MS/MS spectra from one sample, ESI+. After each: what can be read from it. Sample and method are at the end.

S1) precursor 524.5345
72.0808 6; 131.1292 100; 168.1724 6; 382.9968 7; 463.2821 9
By mass alone: 131.1292 C5H15N4+, 72.0808 C4H10N+. RT = 8.8 min CE 30.

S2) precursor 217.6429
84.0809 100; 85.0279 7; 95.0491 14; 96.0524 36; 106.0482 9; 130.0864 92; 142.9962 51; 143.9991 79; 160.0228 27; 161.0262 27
Unknown. RT = 8.8 min CE 30.

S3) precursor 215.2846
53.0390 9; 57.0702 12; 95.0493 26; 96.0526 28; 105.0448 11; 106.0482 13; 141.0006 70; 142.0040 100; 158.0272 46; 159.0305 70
Not annotated. RT = 8.9 min CE 30.

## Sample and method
Sample origin: Arabidopsis thaliana
Mass spectrometer: Thermo Q Exactive HF hybrid Orbitrap
Material: plant tissue
Method: HILIC amide, positive mode
Title: Arabidopsis Nit1 knockout metabolomics
Accession: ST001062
